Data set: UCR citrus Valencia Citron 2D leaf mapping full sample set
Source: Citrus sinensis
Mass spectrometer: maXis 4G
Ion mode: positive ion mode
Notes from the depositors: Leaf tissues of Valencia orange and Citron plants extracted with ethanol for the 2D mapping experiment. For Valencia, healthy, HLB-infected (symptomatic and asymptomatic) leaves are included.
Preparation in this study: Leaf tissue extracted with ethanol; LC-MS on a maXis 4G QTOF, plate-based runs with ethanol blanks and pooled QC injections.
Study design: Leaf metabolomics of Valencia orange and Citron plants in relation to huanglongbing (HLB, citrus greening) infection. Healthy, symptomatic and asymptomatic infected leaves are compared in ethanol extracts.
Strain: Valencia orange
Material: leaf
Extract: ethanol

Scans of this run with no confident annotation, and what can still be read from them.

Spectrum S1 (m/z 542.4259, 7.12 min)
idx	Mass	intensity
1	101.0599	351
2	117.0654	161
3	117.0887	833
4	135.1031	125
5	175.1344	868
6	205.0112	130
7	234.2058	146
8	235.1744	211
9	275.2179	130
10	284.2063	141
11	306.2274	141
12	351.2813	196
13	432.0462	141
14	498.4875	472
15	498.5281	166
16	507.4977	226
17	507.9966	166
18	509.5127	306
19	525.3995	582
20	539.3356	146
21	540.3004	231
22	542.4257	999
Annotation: Tentative composition C27H60NO9+. Another ion of the same compound would help confirm this. Some main peaks are unassigned, so the spectrum may be mixed.

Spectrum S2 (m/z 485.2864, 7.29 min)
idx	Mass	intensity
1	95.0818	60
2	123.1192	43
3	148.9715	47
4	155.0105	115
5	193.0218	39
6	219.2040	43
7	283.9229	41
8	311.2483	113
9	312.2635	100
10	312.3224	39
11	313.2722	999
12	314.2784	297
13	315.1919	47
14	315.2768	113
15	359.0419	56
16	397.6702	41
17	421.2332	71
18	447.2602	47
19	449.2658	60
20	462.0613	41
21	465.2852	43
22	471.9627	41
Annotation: Likely the lipid LPG 16:0 (C22H45O9P, [M+H]+). Estimated probability 0.75.
Peaks:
  155.0105: C3H8O5P+
  313.2722: C19H37O3+
  315.1919: C13H32O6P+
  421.2332: C20H38O7P+ loss of C2H8O2
  449.2658: C22H42O7P+ loss of 2 H2O

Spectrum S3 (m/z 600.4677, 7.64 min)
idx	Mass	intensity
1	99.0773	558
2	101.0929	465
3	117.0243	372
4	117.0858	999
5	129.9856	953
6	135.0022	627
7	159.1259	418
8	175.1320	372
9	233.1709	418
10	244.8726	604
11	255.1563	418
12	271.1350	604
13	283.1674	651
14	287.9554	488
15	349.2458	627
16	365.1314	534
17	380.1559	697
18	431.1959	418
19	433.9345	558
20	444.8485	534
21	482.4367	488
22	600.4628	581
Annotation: Tentative composition C30H66NO10+. This scan alone may not settle the call. Some main peaks are unassigned, so the spectrum may be mixed.

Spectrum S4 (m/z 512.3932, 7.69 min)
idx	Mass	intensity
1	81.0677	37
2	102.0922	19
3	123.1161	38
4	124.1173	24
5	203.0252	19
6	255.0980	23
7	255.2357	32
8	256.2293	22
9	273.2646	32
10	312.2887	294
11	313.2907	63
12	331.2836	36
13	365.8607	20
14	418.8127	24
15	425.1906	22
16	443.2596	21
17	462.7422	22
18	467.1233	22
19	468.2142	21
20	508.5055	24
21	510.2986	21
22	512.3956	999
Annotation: Tentative composition C29H54NO6+. Estimated probability 0.66.
Peaks:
  102.0922: C5H12NO+
  123.1161: C9H15+
  312.2887: C19H38NO2+
  331.2836: C19H39O4+
  512.3956: C29H54NO6+ (precursor)

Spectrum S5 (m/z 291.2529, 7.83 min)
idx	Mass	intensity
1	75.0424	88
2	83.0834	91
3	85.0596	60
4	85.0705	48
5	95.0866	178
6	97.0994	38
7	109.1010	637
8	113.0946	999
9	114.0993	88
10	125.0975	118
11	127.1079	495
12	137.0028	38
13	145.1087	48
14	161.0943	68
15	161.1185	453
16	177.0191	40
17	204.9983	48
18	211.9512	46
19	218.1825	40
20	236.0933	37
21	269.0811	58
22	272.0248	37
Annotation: [M+H]+ of C16H34O4; a weak lead is Luperox 101, CC(C)(C)OOC(C)(C)CCC(C)(C)OOC(C)(C)C or something close to it. This scan alone may not settle the call. Estimated probability 0.70.
Peaks:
  95.0866: C7H11+
  109.1010: C8H13+
  113.0946: C7H13O+
Chance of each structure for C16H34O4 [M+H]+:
  Luperox 101, CC(C)(C)OOC(C)(C)CCC(C)(C)OOC(C)(C)C: 0.29
  not listed: 0.71

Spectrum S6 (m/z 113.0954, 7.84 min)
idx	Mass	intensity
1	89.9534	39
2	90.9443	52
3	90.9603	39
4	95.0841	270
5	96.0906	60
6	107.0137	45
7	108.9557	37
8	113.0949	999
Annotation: Likely formula C7H12O ([M+H]+, ion C7H13O+).

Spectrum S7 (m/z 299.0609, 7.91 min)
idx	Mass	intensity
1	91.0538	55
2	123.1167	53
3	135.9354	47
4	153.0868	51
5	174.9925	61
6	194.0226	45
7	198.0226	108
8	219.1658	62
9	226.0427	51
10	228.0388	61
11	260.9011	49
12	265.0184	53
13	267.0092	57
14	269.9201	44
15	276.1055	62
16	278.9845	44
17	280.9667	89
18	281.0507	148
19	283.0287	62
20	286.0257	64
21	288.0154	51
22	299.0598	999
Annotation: Mass differences fit H2O to 281.0507.

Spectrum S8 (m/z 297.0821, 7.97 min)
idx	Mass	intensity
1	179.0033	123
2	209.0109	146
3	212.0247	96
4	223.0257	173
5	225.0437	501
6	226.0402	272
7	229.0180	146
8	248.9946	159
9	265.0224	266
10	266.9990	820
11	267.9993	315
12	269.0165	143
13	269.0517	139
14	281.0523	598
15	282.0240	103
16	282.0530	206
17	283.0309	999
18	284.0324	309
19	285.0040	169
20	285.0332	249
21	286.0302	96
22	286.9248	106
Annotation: Tentative composition C21H14P+. Possibly formed in the source. Some main peaks are unassigned, so the spectrum may be mixed.

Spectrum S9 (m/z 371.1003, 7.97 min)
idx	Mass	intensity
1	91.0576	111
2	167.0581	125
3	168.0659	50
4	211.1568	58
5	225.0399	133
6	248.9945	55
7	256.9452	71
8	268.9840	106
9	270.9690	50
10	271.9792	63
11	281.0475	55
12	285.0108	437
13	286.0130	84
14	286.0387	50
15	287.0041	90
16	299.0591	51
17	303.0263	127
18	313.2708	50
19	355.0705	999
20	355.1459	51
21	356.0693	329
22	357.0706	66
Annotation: Likely siloxane background ion. Estimated probability 0.95.

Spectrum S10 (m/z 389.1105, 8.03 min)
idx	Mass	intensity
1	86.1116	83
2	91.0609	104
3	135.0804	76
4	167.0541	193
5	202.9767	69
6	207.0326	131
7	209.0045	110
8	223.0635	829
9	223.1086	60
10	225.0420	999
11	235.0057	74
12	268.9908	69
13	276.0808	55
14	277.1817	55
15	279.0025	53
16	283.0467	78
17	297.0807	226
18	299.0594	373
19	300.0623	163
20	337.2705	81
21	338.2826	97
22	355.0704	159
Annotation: Tentative composition C20H16F3N2O3+. This scan alone may not settle the call. Estimated probability 0.69.
Peaks:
  283.0467: C16H6F3N2+
  299.0594: C16H9F2N2O2+ loss of C4H7FO
  355.0704: C19H10F3N2O2+ loss of CH6O

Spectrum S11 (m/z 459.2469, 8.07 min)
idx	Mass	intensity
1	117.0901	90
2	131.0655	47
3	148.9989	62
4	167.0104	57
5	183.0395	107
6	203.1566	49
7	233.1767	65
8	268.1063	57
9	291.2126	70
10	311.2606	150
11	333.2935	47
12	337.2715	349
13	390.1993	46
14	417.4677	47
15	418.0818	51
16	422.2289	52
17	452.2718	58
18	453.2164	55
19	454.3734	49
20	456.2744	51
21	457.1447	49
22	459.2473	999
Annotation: Tentative composition C21H41NaO7P+. Another ion of the same compound would help confirm this.

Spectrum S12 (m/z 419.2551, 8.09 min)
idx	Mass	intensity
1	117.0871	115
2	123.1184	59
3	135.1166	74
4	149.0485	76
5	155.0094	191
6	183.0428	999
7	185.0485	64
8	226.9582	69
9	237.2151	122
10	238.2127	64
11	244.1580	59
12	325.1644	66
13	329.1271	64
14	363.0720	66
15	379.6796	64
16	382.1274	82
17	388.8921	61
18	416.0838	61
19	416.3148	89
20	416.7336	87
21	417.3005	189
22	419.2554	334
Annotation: Tentative composition C21H40O6P+. Another ion of the same compound would help confirm this.

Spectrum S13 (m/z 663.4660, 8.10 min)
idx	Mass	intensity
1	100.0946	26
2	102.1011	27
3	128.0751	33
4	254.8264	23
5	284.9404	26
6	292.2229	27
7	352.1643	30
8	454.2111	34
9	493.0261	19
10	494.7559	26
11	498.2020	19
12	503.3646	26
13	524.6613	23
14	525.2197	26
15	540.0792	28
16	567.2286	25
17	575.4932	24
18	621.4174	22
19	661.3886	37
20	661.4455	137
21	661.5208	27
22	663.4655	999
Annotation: Mass differences fit C3H6 to 621.4174.

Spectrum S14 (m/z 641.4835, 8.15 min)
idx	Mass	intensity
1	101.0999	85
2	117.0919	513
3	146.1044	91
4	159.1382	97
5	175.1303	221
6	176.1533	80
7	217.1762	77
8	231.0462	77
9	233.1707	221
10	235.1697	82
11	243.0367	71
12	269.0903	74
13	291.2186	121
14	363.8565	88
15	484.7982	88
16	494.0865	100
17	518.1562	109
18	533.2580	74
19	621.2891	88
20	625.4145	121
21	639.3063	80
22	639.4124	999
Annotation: Unknown.

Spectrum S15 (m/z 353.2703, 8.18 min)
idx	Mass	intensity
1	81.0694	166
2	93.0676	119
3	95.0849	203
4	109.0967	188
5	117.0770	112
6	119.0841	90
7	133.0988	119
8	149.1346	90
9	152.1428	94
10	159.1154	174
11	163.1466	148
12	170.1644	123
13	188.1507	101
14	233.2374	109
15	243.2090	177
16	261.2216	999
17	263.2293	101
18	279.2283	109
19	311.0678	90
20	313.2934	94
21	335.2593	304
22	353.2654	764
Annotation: Tentatively the lipid MG 18:3 (C21H36O4, [M+H]+). Estimated probability 0.58.
Peaks:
  81.0694: C6H9+
  95.0849: C7H11+
  119.0841: C9H11+
  159.1154: C12H15+
  163.1466: C12H19+
  243.2090: C18H27+
  261.2216: C18H29O+ loss of C3H8O3
  335.2593: C21H35O3+ loss of H2O
  353.2654: C21H37O4+ (precursor)

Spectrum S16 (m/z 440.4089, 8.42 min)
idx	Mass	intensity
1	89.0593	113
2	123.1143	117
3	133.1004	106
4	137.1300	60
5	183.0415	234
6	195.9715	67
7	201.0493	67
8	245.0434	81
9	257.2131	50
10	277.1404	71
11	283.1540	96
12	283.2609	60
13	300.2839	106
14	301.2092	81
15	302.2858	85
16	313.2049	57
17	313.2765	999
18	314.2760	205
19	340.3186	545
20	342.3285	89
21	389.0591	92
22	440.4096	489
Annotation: Formula candidates: C27H54NO3+, score 0.10.

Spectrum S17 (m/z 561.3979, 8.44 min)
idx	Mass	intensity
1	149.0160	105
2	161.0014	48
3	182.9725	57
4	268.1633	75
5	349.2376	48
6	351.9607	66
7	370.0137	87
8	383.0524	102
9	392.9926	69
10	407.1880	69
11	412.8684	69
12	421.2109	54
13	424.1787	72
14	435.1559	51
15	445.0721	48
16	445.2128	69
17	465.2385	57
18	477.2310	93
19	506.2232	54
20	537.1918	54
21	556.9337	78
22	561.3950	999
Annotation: Tentative composition C28H58NaO9+. Another ion of the same compound would help confirm this.

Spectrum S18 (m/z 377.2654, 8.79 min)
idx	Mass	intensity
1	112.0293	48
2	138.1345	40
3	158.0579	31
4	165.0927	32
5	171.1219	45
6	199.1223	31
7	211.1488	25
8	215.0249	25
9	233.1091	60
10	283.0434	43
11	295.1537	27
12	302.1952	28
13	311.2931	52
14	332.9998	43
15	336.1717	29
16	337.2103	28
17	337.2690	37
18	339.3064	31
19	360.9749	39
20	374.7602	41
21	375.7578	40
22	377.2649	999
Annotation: Ion formula C21H38NaO4+; adduct and structure open. Another ion of the same compound would help confirm this.

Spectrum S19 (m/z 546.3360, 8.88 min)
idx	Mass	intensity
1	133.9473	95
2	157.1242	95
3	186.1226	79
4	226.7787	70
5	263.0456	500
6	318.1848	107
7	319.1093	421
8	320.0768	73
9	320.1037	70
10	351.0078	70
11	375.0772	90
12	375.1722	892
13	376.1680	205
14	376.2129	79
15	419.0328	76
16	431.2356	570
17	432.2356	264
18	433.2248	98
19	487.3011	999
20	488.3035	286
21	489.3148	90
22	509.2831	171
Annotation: Formula candidates: C30H48N3O4S+, score 0.09.

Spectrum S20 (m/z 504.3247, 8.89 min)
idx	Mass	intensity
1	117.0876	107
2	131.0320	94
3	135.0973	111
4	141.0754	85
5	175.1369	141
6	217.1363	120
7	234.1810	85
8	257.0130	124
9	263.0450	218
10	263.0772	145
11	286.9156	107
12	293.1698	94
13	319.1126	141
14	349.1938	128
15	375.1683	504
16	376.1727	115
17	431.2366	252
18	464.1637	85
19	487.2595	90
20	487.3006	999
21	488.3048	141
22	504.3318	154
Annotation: Tentative composition C29H47NO4P+. Another ion of the same compound would help confirm this.

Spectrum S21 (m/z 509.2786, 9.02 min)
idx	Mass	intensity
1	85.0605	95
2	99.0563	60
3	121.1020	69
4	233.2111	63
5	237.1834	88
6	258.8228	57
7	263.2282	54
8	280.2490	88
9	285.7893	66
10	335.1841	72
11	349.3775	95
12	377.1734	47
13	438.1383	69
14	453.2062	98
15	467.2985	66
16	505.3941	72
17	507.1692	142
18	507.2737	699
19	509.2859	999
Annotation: Unassigned.

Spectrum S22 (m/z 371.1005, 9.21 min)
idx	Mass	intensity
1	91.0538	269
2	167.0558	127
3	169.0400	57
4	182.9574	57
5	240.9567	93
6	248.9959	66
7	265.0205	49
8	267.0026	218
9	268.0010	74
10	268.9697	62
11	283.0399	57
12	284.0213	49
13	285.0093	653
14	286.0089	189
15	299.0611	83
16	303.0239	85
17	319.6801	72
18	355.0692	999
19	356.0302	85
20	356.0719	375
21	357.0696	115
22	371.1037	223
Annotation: Likely siloxane background ion. Estimated probability 0.95.
